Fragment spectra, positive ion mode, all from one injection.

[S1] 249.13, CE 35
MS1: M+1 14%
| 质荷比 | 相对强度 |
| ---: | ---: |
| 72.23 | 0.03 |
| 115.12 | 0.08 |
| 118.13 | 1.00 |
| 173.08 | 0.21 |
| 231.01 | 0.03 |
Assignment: Tentative composition C10H21N2O3S+. The call may need more than this one scan. It comes off at 7.1 min.

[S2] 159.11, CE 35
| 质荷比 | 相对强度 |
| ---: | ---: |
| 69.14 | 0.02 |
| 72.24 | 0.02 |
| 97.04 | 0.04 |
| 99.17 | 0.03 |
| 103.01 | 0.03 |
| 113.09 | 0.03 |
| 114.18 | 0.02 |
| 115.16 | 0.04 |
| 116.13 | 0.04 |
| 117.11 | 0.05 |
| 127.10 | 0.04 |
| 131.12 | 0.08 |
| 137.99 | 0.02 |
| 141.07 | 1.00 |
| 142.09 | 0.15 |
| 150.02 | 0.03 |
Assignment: Tentative composition C7H15N2O2+. The call may need more than this one scan. It comes off at 7.2 min.

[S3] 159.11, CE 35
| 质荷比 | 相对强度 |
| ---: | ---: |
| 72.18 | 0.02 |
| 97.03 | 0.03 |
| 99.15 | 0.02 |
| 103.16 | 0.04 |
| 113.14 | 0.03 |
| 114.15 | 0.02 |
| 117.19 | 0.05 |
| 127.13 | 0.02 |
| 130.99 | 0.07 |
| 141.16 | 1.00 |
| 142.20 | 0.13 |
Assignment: Tentative composition C7H15N2O2+. The call may need more than this one scan. It comes off at 7.2 min.

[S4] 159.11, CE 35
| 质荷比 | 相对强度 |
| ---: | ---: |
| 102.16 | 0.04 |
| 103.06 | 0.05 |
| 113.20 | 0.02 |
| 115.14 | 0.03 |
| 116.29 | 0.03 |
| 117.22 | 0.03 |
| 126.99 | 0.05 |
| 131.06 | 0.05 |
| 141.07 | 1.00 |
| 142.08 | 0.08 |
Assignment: Tentative composition C7H15N2O2+. The call may need more than this one scan. It comes off at 7.1 min.

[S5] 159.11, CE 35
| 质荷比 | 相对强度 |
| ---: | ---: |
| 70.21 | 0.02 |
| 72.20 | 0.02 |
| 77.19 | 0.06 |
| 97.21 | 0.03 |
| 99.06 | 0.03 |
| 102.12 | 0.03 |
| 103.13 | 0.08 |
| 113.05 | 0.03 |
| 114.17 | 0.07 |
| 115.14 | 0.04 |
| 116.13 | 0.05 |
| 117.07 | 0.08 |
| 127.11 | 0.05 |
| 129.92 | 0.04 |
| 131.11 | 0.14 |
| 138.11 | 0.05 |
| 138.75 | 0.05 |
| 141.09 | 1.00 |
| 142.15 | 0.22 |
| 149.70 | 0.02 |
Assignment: Tentative composition C7H15N2O2+. The call may need more than this one scan. It comes off at 7.4 min.

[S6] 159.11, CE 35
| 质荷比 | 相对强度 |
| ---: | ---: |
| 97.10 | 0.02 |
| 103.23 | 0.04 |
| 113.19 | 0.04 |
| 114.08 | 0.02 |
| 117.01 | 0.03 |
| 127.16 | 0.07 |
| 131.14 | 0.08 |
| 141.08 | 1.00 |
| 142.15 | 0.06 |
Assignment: Tentative composition C7H15N2O2+. The call may need more than this one scan. It comes off at 7.0 min.
Chance of each structure for C7H14N2O2 [M+H]+: N,N-dimethylmorpholine-4-carboxamide, CN(C)C(=O)N1CCOCC1, p=0.48 | something else, p=0.52

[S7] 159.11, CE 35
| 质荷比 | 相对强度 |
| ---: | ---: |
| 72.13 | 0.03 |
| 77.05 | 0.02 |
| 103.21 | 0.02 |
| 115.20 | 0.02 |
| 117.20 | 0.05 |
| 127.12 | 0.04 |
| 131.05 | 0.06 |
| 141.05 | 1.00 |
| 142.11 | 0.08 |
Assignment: Tentative composition C7H15N2O2+. The call may need more than this one scan. It comes off at 7.1 min.

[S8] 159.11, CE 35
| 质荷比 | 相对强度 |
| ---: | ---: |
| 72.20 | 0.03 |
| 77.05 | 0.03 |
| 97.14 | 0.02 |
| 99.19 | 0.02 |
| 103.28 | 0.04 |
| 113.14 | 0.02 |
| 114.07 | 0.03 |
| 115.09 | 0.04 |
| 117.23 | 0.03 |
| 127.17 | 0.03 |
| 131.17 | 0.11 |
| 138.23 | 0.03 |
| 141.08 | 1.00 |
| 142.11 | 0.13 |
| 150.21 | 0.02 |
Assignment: Tentative composition C7H15N2O2+. The call may need more than this one scan. It comes off at 7.2 min.

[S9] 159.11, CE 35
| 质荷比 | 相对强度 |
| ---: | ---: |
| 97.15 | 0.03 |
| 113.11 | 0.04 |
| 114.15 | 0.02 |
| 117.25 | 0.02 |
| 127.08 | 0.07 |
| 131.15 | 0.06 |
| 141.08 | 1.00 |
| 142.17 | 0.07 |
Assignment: Tentative composition C7H15N2O2+. The call may need more than this one scan. It comes off at 7.1 min.

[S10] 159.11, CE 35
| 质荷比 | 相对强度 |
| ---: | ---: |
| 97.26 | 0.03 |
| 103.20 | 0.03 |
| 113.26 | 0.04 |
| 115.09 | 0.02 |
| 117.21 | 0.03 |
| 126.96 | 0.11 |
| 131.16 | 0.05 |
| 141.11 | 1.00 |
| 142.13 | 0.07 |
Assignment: Tentative composition C7H15N2O2+. The call may need more than this one scan. It comes off at 7.0 min.

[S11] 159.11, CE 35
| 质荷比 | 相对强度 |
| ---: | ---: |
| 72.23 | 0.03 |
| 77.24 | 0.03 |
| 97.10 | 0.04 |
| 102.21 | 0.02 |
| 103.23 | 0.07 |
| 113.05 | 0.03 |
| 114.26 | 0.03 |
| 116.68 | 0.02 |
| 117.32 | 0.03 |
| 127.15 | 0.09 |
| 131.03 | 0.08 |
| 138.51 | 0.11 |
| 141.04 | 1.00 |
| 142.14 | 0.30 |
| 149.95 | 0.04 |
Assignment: Tentative composition C7H15N2O2+. The call may need more than this one scan. It comes off at 7.3 min.

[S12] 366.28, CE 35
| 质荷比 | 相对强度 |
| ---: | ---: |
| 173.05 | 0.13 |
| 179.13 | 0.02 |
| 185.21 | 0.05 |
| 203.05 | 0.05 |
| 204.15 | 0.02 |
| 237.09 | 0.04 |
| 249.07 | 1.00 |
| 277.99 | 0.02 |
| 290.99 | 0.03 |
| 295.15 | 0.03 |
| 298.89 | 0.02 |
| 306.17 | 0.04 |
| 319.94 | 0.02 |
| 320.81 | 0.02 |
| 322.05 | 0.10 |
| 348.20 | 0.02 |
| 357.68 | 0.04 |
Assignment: Tentative composition C18H40NO6+. The call may need more than this one scan. It comes off at 7.1 min.

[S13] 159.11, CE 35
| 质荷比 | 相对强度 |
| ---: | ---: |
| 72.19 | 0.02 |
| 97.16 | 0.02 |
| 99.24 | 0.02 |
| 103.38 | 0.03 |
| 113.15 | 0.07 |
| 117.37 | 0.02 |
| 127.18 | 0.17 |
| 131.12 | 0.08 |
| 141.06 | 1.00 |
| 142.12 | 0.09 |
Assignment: Tentative composition C7H15N2O2+. The call may need more than this one scan. It comes off at 7.0 min.

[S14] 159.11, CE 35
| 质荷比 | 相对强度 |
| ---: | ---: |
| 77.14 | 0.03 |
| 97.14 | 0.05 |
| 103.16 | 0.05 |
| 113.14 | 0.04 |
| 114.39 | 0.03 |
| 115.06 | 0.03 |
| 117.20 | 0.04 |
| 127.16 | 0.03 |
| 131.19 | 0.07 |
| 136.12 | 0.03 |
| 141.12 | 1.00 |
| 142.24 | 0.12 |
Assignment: Tentative composition C7H15N2O2+. The call may need more than this one scan. It comes off at 7.2 min.

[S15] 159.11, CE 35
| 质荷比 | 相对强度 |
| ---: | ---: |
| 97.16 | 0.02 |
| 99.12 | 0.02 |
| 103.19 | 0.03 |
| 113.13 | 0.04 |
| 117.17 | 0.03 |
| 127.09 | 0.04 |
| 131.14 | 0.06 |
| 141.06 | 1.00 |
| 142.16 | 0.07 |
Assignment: Tentative composition C7H15N2O2+. The call may need more than this one scan. It comes off at 7.0 min.

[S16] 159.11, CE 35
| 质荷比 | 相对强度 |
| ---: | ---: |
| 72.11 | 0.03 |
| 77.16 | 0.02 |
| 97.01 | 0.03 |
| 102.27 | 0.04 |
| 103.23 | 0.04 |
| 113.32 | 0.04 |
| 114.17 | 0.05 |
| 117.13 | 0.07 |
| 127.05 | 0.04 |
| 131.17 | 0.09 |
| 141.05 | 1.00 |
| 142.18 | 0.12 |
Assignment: Tentative composition C7H15N2O2+. The call may need more than this one scan. It comes off at 7.3 min.

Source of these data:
Species named by the depositors: Brassica oleracea var. capitata
MS platform: LTQ-FT (Thermo Fisher Scientific)
Sample metadata: cultivar: YR Seisyun; treatment: 6t compost; tissue: leaf
Data set: Effect of compost for cabbage metabolites
